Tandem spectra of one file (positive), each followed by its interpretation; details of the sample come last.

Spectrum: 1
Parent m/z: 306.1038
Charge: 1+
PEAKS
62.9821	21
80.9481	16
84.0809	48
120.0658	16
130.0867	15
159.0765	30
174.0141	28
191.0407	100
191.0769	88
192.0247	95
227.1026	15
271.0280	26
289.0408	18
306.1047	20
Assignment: Fragments with one fitting formula: 84.0809 C5H10N+. RT 0.2 min.

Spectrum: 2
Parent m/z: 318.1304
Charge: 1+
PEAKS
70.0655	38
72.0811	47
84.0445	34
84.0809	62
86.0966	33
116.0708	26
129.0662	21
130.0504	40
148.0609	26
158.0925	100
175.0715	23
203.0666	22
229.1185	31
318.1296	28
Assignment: C12H20N3O7+; most likely C12H19N3O7 as [M+H]+. No structure assigned. RT 0.4 min.
Peak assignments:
- 318.1296 = precursor
- 229.1185 = C10H17N2O4+ (loss of C2H3NO3)
- 203.0666 = C7H11N2O5+
- 175.0715 = C6H11N2O4+
- 158.0925 = C6H12N3O2+
- 148.0609 = C5H10NO4+
- 130.0504 = C5H8NO3+
- 129.0662 = C5H9N2O2+
- 116.0708 = C5H10NO2+
- 86.0966 = C5H12N+
- 84.0809 = C5H10N+
- 84.0445 = C4H6NO+
- 72.0811 = C4H10N+
- 70.0655 = C4H8N+

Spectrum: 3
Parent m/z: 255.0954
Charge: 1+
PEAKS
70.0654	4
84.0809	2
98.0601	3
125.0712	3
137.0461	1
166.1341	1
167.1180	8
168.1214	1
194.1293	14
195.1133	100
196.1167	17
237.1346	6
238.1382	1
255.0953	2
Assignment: The ion is C9H16N2NaO5+. Another ion of the same compound would help confirm this. Much of the strong signal is not assigned to this ion. RT 0.4 min.

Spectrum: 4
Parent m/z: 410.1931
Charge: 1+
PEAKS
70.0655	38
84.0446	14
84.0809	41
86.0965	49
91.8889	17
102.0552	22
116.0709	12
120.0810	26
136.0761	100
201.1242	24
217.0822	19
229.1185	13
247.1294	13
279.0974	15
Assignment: Tentatively Tyr-Asp-Leu, CC(C)CC(NC(=O)C(CC(=O)O)NC(=O)C(N)Cc1ccc(O)cc1)C(=O)O or a related isomer (C19H27N3O7, [M+H]+). RT 2.2 min.
Peak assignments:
- 279.0974 = C13H15N2O5+
- 247.1294 = C10H19N2O5+
- 229.1185 = C10H17N2O4+
- 217.0822 = C8H13N2O5+
- 201.1242 = C9H17N2O3+
- 136.0761 = C8H10NO+
- 120.0810 = C8H10N+
- 116.0709 = C5H10NO2+
- 102.0552 = C4H8NO2+
- 86.0965 = C5H12N+
- 84.0809 = C5H10N+
- 84.0446 = C4H6NO+
- 70.0655 = C4H8N+
Ranked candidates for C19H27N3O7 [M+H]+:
- 0.06 Tyr-Asp-Leu, CC(C)CC(NC(=O)C(CC(=O)O)NC(=O)C(N)Cc1ccc(O)cc1)C(=O)O
- 0.04 Tyr-Asp-Ile, CCC(C)C(NC(=O)C(CC(=O)O)NC(=O)C(N)Cc1ccc(O)cc1)C(=O)O
- 0.90 none of these

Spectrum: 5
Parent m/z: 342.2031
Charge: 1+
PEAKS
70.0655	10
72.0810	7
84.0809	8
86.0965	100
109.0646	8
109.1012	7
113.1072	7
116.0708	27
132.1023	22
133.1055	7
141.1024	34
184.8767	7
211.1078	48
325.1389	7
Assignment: Best ion formula, uncertain: C16H28N3O5+. RT 3.1 min.
Peak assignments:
- 211.1078 = C10H15N2O3+
- 141.1024 = C7H13N2O+
- 132.1023 = C6H14NO2+
- 116.0708 = C5H10NO2+
- 113.1072 = C6H13N2+
- 109.1012 = C8H13+
- 109.0646 = C7H9O+
- 86.0965 = C5H12N+
- 84.0809 = C5H10N+
- 72.0810 = C4H10N+
- 70.0655 = C4H8N+

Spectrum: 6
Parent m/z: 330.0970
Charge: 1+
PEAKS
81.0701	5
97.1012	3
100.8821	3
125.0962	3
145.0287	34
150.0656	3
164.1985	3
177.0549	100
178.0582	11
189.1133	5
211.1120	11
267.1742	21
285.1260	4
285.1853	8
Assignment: Ranked ion formulas (unconfirmed): C17H16NO6+ 0.59. If right, neutral C17H15NO6, [M+H]+. Assuming C17H16NO6+: fragment formulas: 211.1120 C15H15O+, 177.0549 C10H9O3+, 145.0287 C9H5O2+, 81.0701 C6H9+. RT 3.4 min.

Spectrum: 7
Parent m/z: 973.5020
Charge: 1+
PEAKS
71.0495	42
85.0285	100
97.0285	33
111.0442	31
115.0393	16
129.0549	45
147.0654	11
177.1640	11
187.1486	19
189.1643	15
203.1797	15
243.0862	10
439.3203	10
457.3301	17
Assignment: C48H77O20+; most likely C48H76O20 as [M+H]+. No structure assigned. RT 3.7 min.
Peak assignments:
- 457.3301 = C29H45O4+
- 439.3203 = C29H43O3+
- 243.0862 = C11H15O6+
- 203.1797 = C15H23+
- 189.1643 = C14H21+
- 187.1486 = C14H19+
- 177.1640 = C13H21+
- 147.0654 = C6H11O4+
- 129.0549 = C6H9O3+
- 115.0393 = C5H7O3+
- 111.0442 = C6H7O2+
- 97.0285 = C5H5O2+
- 85.0285 = C4H5O2+
- 71.0495 = C4H7O+

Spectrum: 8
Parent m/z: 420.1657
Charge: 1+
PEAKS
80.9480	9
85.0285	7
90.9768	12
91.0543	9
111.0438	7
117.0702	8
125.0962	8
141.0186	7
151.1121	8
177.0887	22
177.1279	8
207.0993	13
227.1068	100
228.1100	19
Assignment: C21H26NO8+; most likely C21H22O8 as [M+NH4]+. No structure assigned. RT 3.8 min.
Peak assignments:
- 227.1068 = C15H15O2+
- 177.1279 = C12H17O+
- 151.1121 = C10H15O+
- 141.0186 = C6H5O4+
- 125.0962 = C8H13O+
- 117.0702 = C9H9+
- 111.0438 = C6H7O2+
- 91.0543 = C7H7+
- 85.0285 = C4H5O2+
Ranked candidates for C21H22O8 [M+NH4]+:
- 0.16 O=C(O)C1OC(Oc2ccc3c(c2)OCC(c2ccccc2)C3)C(O)C(O)C1O (in silico)
- 0.84 none of these

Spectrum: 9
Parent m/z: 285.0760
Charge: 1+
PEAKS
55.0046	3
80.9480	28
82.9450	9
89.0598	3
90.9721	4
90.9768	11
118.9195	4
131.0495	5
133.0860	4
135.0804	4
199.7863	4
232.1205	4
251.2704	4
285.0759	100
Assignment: Best ion formula, uncertain: C16H13O5+. A better scan would help confirm this. RT 4.1 min.

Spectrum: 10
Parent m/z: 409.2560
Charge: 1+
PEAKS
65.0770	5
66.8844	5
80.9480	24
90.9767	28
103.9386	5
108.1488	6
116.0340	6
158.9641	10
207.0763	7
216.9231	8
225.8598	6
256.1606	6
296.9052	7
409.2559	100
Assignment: Best ion formula, uncertain: C21H38NaO6+. Another ion of the same compound would help confirm this. RT 4.5 min.

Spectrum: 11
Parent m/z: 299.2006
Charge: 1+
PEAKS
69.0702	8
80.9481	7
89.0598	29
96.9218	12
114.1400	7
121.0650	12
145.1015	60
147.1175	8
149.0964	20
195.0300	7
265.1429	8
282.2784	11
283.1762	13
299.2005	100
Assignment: C20H27O2+; most likely C20H26O2 as [M+H]+. No structure assigned. RT 4.5 min.
Peak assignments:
- 299.2005 = precursor
- 149.0964 = C10H13O+
- 147.1175 = C11H15+
- 145.1015 = C11H13+
- 121.0650 = C8H9O+
- 69.0702 = C5H9+

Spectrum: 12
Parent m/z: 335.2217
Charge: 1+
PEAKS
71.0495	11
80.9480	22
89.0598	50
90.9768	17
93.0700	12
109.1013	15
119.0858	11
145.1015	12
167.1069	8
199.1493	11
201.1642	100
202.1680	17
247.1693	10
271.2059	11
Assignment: C20H31O4+; most likely C20H30O4 as [M+H]+. No structure assigned. RT 4.7 min.
Peak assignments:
- 271.2059 = C19H27O+ (loss of CH2O2 + H2O)
- 247.1693 = C16H23O2+ (loss of C4H8O2)
- 201.1642 = C15H21+
- 199.1493 = C15H19+
- 167.1069 = C10H15O2+
- 145.1015 = C11H13+
- 119.0858 = C9H11+
- 109.1013 = C8H13+
- 93.0700 = C7H9+
- 71.0495 = C4H7O+

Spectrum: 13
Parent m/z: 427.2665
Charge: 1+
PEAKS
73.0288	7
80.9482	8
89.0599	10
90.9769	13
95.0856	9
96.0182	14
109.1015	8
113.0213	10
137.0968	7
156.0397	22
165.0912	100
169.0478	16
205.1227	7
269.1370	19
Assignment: Best ion formula, uncertain: C21H40NaO7+. A better scan would help confirm this. RT 6.0 min.
Peak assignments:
- 269.1370 = C12H22NaO5+
- 205.1227 = C13H17O2+
- 169.0478 = C6H10NaO4+
- 165.0912 = C10H13O2+
- 137.0968 = C9H13O+
- 113.0213 = C3H6NaO3+
- 109.1015 = C8H13+
- 95.0856 = C7H11+
- 89.0599 = C4H9O2+
- 73.0288 = C3H5O2+

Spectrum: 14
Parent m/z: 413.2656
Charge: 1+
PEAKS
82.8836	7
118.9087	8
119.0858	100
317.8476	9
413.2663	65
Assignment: C24H38NaO4+; most likely C24H38O4 as [M+Na]+. No structure assigned. A better scan would help confirm this. RT 7.5 min.
Peak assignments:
- 413.2663 = precursor
- 119.0858 = C9H11+
Ranked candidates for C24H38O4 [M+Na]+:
- 0.30 Bis(2-ethylhexyl) terephthalate, CCCCC(CC)COC(=O)c1ccc(C(=O)OCC(CC)CCCC)cc1
- 0.13 dioctyl benzene-1,4-dicarboxylate, CCCCCCCCOC(=O)c1ccc(C(=O)OCCCCCCCC)cc1
- 0.04 bis(2-ethylhexyl) benzene-1,3-dicarboxylate, CCCCC(CC)COC(=O)c1cccc(C(=O)OCC(CC)CCCC)c1
- 0.53 none of these

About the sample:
Sample origin: Mus musculus
MS platform: Q Exactive
Sample: material: feces; treatment: mono-colonized with Prevotella stercorea
Study: Mono-Colonized GF Reporter Mice
Accession: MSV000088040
